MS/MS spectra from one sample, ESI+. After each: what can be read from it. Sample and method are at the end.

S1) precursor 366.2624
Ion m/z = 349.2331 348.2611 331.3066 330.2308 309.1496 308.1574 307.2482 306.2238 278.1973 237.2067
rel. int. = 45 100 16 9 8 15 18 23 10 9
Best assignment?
Best ion formula, uncertain: C21H36NO4+. Much of the strong signal is not assigned to this ion. tR 1521 s.

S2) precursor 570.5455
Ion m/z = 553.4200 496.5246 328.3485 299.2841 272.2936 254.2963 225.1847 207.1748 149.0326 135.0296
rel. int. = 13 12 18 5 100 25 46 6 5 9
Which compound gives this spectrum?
Formula candidates: C35H72NO4+ 0.53. If C35H72NO4+: main product ions: 272.2936 C17H38NO+, 225.1847 C14H25O2+, 207.1748 C14H23O+. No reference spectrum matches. tR 1017 s.

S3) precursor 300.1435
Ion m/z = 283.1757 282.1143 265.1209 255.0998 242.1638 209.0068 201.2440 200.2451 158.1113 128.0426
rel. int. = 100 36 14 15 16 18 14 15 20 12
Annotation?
Formula: undetermined. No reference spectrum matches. tR 656 s.

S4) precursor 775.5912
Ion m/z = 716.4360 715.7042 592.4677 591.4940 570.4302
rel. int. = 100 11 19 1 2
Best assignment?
Best ion formula, uncertain: C42H84N2O8P+. A better scan would help confirm this. Much of the strong signal is not assigned to this ion. tR 1175 s.

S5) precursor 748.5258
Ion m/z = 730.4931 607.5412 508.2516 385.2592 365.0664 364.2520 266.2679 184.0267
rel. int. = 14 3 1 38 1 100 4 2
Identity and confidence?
A weak lead: PE 38:5, C43H76NO8P, [M+H-H2O]+. Confidence 0.60. tR 1180 s.
Peak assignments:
  m/z 730.4931 C43H71O7P+•

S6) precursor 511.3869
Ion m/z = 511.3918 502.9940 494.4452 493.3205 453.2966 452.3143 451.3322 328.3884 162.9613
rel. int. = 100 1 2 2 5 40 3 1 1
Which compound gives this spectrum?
Mass differences fit C3H9N to 452.3143. Formula candidates: C32H51N2O3+ 0.15. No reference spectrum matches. tR 570 s.

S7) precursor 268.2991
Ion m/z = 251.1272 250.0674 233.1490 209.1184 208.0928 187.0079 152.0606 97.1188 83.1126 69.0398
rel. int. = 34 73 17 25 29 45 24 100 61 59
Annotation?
Best ion formula, uncertain: C18H38N+. tR 720 s.

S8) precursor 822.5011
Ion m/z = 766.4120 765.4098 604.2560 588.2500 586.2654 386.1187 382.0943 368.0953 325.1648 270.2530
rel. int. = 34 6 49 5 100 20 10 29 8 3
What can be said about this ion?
C48H69N3NaO7+; most likely C48H69N3O7 as [M+Na]+. No structure assigned. A better scan would help confirm this. Confidence 0.83. tR 807 s.
Peak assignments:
  m/z 325.1648 C17H25O6+
Candidates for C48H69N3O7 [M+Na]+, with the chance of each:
  CC(C)(C)c1cc(Cn2c(=O)n(Cc3cc(C(C)(C)C)c(O)c(C(C)(C)C)c3)c(=O)n(Cc3cc(C(C)(C)C)c(O)c(C(C)(C)CO)c3)c2=O)cc(C(C)(C)C)c1O (in silico) (0.05)
  CC(C)(C)c1cc(Cn2c(=O)n(Cc3cc(C(C)(C)C)c(O)c(C(C)(C)C)c3)c(=O)n(C(O)c3cc(C(C)(C)C)c(O)c(C(C)(C)C)c3)c2=O)cc(C(C)(C)C)c1O (in silico) (0.03)
  CC(C)(C)c1cc(Cn2c(=O)n(Cc3cc(C(C)(C)C)c(O)c(C(C)(C)C)c3)c(=O)n(Cc3cc(C(C)(C)C)c(O)c(C(C)(C)C)c3O)c2=O)cc(C(C)(C)C)c1O (in silico) (0.03)
  other (0.89)

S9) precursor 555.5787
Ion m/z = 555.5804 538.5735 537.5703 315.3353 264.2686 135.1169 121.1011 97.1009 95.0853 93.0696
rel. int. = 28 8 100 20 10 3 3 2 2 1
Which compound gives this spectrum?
Mass differences fit H2O to 537.5703. Formula candidates: C35H75N2O2+ 0.54. Top candidate: [M+H]+ of C35H74N2O2. If C35H75N2O2+: main product ions: 537.5703 C35H73N2O+, 315.3353 C19H43N2O+, 264.2686 C18H34N+. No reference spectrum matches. tR 1425 s.

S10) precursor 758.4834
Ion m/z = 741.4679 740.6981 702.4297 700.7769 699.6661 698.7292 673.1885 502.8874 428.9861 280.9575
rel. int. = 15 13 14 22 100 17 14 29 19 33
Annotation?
Best ion formula, uncertain: C44H64N5O6+. This ion alone may not settle the call. Much of the strong signal is not assigned to this ion. tR 630 s.

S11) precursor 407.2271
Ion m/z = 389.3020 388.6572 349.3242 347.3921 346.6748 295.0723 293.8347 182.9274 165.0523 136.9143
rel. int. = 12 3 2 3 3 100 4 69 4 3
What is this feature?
The ion is C20H39O4S2+. A better scan would help confirm this. Much of the strong signal is not assigned to this ion. tR 690 s.

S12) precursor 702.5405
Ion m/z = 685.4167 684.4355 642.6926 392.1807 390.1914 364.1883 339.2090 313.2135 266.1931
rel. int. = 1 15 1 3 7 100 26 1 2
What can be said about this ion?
Best ion formula, uncertain: C39H77NO7P+. Confidence 0.74. tR 1305 s.
Peak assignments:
  m/z 364.1883 C16H31NO6P+

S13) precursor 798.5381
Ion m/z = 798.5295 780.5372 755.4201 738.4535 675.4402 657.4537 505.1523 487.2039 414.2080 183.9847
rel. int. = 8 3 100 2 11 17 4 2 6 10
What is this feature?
The ion is C45H78NNaO7P+. A better scan would help confirm this. Much of the strong signal is not assigned to this ion. tR 1291 s.

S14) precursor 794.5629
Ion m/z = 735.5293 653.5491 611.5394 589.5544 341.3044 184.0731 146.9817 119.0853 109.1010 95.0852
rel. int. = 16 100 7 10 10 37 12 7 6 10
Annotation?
By mass alone: 119.0853 C9H11+, 109.1010 C8H13+, 95.0852 C7H11+. Formula: undetermined. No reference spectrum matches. tR 1299 s.

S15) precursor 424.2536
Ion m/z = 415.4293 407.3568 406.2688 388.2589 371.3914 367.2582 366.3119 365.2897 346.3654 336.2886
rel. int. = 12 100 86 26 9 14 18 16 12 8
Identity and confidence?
Best ion formula, uncertain: C20H42NO4S2+. This ion alone may not settle the call. Much of the strong signal is not assigned to this ion. tR 685 s.

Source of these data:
MS platform: LTQ Velos ETD
Preparation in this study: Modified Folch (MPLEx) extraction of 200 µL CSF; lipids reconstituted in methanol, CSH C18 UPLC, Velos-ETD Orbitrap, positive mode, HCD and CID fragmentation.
Method: lipidomics LC-MS/MS positive mode
Run type: pooled QC
Project: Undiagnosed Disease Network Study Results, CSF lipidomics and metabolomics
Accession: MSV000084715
